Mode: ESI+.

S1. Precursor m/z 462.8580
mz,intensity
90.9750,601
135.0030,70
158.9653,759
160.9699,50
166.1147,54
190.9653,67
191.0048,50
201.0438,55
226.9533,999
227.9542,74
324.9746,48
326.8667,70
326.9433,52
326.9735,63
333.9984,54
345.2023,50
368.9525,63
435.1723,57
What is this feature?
Likely inorganic or metal-containing ion. This scan alone may not settle the call. Retention 10.3 min.

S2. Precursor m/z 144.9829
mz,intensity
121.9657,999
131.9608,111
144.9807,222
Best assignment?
Best ion formula, uncertain: C5H2N2NaS+. This scan alone may not settle the call. Much of the strong signal is not assigned to this ion. Retention 10.2 min.

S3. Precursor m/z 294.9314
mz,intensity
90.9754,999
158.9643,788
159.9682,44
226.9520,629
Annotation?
Likely inorganic or metal-containing ion. Retention 10.3 min.

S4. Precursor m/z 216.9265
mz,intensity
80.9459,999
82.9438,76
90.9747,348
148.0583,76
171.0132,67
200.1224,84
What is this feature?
Likely inorganic or metal-containing ion. This scan alone may not settle the call. Retention 10.3 min.

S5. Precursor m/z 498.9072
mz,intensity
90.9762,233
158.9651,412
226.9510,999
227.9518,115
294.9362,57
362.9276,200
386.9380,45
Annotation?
Likely inorganic or metal-containing ion. Retention 10.4 min.

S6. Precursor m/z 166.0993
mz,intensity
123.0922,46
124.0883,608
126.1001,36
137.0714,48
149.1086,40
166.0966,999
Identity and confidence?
Losses from the precursor: C2H2O to 124.0883. Low-mass fragments fit 123.0922 C7H11N2+. Retention 10.4 min.

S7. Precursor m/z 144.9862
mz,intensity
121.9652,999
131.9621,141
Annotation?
Best ion formula, uncertain: C5H2N2NaS+. Much of the strong signal is not assigned to this ion. Retention 10.3 min.

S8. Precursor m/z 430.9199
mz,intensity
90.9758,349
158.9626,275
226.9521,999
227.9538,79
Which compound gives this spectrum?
Likely inorganic or metal-containing ion. Retention 10.2 min.

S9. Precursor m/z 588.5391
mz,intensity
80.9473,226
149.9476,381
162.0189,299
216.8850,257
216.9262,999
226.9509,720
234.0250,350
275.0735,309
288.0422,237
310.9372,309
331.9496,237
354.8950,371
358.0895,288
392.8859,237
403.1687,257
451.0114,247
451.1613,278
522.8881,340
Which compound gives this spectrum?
Best ion formula, uncertain: C38H70NO3+. This scan alone may not settle the call. Retention 10.5 min.

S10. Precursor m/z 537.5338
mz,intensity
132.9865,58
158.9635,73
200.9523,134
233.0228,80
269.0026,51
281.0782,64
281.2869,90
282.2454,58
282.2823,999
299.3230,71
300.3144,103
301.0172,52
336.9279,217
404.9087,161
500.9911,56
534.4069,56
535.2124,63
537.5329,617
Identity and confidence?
Best ion formula, uncertain: C34H69N2O2+. This scan alone may not settle the call. Much of the strong signal is not assigned to this ion. Retention 10.3 min.

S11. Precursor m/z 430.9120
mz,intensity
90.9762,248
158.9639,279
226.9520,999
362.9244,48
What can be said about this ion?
Likely inorganic or metal-containing ion. Retention 10.2 min.

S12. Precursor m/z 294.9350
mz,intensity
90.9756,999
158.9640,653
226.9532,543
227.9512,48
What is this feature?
Likely inorganic or metal-containing ion. Retention 10.4 min.

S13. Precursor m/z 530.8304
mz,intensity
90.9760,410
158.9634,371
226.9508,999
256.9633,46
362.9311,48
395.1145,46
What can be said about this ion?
Likely inorganic or metal-containing ion. Retention 10.5 min.

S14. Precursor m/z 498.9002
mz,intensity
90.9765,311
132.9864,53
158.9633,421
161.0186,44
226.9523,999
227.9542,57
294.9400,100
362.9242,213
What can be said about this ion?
Likely inorganic or metal-containing ion. Retention 10.5 min.

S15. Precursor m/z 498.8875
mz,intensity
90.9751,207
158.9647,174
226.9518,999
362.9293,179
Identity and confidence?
Likely inorganic or metal-containing ion. Retention 10.4 min.

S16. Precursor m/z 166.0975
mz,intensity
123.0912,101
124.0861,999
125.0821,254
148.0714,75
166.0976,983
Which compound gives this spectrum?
Losses from the precursor: C2H2O to 124.0861, HNCO to 123.0912. Fragments: 124.0861 C6H10N3+, 123.0912 C7H11N2+. Best ion formula, uncertain: C8H12N3O+. Retention 10.5 min.

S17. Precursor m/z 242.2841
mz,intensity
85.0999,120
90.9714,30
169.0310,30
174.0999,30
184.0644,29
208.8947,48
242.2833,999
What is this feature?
Ion formula C16H36N+; adduct and structure open. Retention 10.4 min.

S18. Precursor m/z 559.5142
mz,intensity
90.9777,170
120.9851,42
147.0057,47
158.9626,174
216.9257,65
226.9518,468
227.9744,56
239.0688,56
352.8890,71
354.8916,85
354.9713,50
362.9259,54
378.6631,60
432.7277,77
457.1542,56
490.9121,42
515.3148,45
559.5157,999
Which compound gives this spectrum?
Best ion formula, uncertain: C34H68N2NaO2+. Another ion of the same compound would help confirm this. Retention 10.3 min.

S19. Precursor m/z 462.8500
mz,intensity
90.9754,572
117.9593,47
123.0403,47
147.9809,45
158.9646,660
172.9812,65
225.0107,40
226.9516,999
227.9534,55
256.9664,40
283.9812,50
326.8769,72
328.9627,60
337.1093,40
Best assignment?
Reads as salt cluster ion (C4H8O10Cl2Na6K+). This scan alone may not settle the call. Retention 10.2 min.

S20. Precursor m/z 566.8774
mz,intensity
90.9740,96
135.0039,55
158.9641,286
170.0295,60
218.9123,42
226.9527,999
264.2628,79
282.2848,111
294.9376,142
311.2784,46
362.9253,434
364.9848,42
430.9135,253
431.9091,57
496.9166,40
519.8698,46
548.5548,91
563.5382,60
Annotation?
Likely inorganic or metal-containing ion. Retention 10.4 min.

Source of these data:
Source: Homo sapiens
MS platform: impact
Sample metadata: material: feces; clinical group: healthy; method: C18 reverse phase, ESI positive, Maxis Impact HD; extract: ethanol-water (9:1); time: day 12
Data set: Malawi Legume Study
Tags: Stool, metabolomics
